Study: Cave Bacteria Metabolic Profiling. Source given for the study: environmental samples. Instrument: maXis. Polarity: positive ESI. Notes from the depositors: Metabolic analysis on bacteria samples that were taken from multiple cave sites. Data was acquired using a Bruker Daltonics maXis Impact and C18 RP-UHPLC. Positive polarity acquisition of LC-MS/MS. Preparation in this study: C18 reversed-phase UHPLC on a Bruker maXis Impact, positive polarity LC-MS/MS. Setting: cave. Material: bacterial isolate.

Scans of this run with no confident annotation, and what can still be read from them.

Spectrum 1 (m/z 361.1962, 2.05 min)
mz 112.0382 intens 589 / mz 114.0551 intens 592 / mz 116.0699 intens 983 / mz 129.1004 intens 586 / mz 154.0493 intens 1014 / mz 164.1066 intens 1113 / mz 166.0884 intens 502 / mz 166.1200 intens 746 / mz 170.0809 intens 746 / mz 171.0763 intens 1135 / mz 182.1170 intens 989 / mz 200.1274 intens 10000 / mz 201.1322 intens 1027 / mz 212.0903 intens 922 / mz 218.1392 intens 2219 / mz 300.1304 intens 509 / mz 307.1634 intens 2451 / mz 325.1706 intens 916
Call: Mass differences fit 3 H2O to 307.1634. Fragments with one fitting formula: 116.0699 C5H10NO2+.

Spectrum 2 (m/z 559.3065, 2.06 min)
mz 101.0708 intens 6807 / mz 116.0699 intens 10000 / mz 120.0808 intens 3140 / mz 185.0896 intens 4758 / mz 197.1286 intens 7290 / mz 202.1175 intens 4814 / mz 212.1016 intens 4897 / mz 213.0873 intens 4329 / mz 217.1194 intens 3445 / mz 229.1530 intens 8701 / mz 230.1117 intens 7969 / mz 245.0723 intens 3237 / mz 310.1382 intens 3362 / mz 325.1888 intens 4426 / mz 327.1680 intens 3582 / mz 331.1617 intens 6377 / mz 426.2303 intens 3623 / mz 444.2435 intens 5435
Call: Fragments with one fitting formula: 116.0699 C5H10NO2+, 101.0708 C4H9N2O+.

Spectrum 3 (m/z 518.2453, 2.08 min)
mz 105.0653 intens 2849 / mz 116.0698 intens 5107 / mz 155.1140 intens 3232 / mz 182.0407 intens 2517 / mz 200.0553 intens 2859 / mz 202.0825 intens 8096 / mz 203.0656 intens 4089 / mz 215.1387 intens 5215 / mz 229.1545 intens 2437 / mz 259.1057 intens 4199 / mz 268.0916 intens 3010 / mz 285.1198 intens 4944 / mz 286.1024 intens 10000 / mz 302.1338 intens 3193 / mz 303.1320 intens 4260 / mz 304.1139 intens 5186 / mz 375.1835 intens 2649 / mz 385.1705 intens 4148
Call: Fragments with one fitting formula: 116.0698 C5H10NO2+.

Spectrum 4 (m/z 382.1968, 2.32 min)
mz 98.0600 intens 861 [C5H8NO+] / mz 102.0534 intens 989 [C4H8NO2+] / mz 108.0804 intens 2544 [C7H10N+] / mz 110.0699 intens 2096 [C5H8N3+] / mz 120.0819 intens 2119 [C8H10N+] / mz 126.0547 intens 874 [C6H8NO2+] / mz 129.1029 intens 908 [C6H13N2O+] / mz 136.0758 intens 2073 [C8H10NO+] / mz 164.1069 intens 4897 [C10H14NO+] / mz 171.0763 intens 992 [C7H11N2O3+] / mz 179.1524 intens 807 [C11H19N2+] / mz 192.1010 intens 878 [C11H14NO2+ (loss of C7H14N2O4)] / mz 197.1296 intens 952 [C10H17N2O2+ (loss of C8H11NO4)] / mz 207.1494 intens 10000 [C12H19N2O+ (loss of C6H9NO5)] / mz 208.1520 intens 1252 / mz 235.1424 intens 1036 [C13H19N2O2+ (loss of C5H9NO4)] / mz 339.1538 intens 1185 [C16H23N2O6+ (loss of C2H5N)] / mz 382.1973 intens 1266 [C18H28N3O6+ (precursor)]
Call: Tentative composition C18H28N3O6+.

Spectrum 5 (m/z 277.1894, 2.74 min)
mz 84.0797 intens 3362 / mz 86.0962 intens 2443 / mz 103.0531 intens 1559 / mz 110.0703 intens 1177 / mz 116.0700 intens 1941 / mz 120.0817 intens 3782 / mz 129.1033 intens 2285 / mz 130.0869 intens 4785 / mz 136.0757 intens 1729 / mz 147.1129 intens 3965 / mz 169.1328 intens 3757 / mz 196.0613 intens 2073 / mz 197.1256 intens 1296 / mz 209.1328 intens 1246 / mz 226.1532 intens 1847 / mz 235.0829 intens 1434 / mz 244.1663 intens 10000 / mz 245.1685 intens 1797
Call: Fragments with one fitting formula: 116.0700 C5H10NO2+, 86.0962 C5H12N+, 84.0797 C5H10N+.

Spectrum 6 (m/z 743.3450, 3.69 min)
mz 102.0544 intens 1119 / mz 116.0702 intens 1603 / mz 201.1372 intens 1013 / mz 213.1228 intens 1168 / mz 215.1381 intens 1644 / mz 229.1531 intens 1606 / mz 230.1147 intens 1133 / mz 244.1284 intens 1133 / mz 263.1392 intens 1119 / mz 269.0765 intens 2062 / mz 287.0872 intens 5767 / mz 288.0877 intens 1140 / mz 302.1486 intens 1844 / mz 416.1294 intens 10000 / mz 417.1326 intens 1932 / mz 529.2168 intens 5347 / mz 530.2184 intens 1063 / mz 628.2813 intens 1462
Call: Fragments with one fitting formula: 116.0702 C5H10NO2+, 102.0544 C4H8NO2+.

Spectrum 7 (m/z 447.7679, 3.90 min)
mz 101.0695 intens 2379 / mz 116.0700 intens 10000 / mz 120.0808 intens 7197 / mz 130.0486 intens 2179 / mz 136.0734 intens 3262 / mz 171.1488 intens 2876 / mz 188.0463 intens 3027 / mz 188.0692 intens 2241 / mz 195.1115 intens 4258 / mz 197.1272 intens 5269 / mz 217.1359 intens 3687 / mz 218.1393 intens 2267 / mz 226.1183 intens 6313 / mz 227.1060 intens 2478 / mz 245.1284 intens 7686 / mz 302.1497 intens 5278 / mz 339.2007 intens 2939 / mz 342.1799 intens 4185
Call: Fragments with one fitting formula: 116.0700 C5H10NO2+, 101.0695 C4H9N2O+.

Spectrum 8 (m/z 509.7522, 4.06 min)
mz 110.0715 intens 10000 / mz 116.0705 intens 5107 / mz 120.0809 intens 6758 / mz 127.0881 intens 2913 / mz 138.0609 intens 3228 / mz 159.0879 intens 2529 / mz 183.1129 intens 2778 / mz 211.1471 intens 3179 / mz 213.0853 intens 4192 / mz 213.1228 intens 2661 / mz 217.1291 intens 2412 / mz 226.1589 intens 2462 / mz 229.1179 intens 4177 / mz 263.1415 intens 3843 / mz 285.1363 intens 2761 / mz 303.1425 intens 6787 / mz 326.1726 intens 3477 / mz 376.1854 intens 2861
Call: Fragments with one fitting formula: 116.0705 C5H10NO2+.

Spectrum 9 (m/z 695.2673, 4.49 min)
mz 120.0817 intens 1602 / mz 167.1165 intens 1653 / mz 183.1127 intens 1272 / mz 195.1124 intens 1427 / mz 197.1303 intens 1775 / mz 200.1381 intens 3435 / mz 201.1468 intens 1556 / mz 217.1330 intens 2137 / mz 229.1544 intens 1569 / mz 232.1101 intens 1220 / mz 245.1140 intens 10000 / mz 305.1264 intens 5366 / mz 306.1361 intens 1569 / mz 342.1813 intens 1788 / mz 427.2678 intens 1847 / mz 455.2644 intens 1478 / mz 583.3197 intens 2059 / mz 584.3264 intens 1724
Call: Unknown.

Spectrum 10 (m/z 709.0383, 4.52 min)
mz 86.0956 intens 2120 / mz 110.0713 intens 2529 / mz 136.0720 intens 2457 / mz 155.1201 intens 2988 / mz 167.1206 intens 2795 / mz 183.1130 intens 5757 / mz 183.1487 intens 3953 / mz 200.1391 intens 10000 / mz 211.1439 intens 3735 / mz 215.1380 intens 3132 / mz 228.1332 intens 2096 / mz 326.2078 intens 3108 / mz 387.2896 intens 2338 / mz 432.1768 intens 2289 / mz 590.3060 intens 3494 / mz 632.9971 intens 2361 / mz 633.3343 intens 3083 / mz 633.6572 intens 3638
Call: Fragments with one fitting formula: 86.0956 C5H12N+.

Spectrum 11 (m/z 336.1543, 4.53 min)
mz 93.0697 intens 1796 [C7H9+] / mz 110.0709 intens 1628 [C5H8N3+] / mz 112.0468 intens 956 / mz 120.0785 intens 1511 / mz 122.0223 intens 1912 [C6H4NO2+] / mz 130.0828 intens 1279 / mz 140.0323 intens 1163 / mz 141.0559 intens 956 [C7H9O3+ (loss of C9H13N3O2)] / mz 161.1043 intens 1033 / mz 175.0859 intens 4019 [C10H11N2O+ (loss of C6H11NO4)] / mz 192.0617 intens 1240 [C5H10N3O5+ (loss of C11H12)] / mz 193.0973 intens 10000 [C10H13N2O2+ (loss of C6H9NO3)] / mz 194.1033 intens 2041 / mz 231.1109 intens 1047 / mz 244.1615 intens 1098 / mz 253.0851 intens 1356 / mz 255.0811 intens 943 / mz 288.1335 intens 1292 [C15H18N3O3+ (loss of CH4O2)]
Call: C16H22N3O5+; most likely C16H21N3O5 as [M+H]+. No structure assigned. Class: Carboxylic acids and derivatives. A better scan would help confirm this.

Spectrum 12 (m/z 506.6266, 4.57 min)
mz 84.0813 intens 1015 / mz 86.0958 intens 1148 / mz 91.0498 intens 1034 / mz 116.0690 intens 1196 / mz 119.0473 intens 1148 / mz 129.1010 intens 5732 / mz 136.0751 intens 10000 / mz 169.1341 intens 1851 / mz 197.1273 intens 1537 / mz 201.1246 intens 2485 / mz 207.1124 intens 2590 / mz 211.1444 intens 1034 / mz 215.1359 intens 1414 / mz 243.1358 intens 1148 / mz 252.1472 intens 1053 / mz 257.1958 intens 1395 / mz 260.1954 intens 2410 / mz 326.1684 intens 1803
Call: Fragments with one fitting formula: 116.0690 C5H10NO2+, 86.0958 C5H12N+, 84.0813 C5H10N+.

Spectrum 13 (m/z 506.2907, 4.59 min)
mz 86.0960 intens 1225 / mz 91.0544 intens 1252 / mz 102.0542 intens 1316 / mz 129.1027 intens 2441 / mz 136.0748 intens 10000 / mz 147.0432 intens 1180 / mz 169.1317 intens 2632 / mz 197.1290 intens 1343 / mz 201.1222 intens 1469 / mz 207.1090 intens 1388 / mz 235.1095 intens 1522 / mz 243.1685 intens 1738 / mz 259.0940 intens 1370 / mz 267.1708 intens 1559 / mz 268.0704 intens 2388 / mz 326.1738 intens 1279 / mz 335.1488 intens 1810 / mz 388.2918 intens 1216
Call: Fragments with one fitting formula: 102.0542 C4H8NO2+, 86.0960 C5H12N+.

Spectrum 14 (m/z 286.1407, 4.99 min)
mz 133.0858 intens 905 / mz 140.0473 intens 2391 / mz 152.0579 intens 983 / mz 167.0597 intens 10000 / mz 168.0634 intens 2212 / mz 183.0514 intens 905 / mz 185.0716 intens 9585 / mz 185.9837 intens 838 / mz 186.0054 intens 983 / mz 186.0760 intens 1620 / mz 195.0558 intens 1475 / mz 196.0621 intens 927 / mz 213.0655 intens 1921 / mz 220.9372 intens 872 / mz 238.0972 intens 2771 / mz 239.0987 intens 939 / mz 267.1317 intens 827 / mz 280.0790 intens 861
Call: Tentative composition C15H21NNaO3+. This ion alone may not settle the call.

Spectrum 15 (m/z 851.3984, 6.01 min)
mz 86.0984 intens 818 / mz 110.0756 intens 955 / mz 230.1234 intens 693 / mz 299.2602 intens 1114 [C18H35O3+] / mz 383.1624 intens 898 / mz 406.1988 intens 670 / mz 436.2615 intens 829 / mz 437.1935 intens 10000 / mz 438.1978 intens 2375 / mz 438.3857 intens 682 / mz 446.9340 intens 693 / mz 485.0561 intens 704 / mz 559.6140 intens 784 / mz 565.1151 intens 682 [C30H22NaO10+] / mz 654.6285 intens 682 / mz 664.8398 intens 682 / mz 731.5742 intens 864 / mz 820.4515 intens 704
Call: Tentative composition C48H60NaO12+. A better scan would help confirm this.

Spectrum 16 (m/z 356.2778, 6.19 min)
mz 98.0576 intens 1035 / mz 100.0742 intens 1924 [C5H10NO+] / mz 105.0681 intens 1006 [C8H9+] / mz 126.9775 intens 947 / mz 128.0698 intens 10000 [C6H10NO2+] / mz 129.0723 intens 1661 / mz 140.0685 intens 1035 / mz 142.0863 intens 4141 [C7H12NO2+] / mz 195.1024 intens 1152 [C11H15O3+ (loss of C9H23NO)] / mz 209.1188 intens 1137 / mz 231.1216 intens 1035 / mz 265.0504 intens 1108 / mz 285.2259 intens 1021 / mz 286.1162 intens 1006 / mz 305.1335 intens 962 / mz 310.2741 intens 1880 [C19H36NO2+ (loss of CH2O2)] / mz 331.1803 intens 1866 / mz 339.2325 intens 1122
Call: Tentative composition C20H38NO4+.
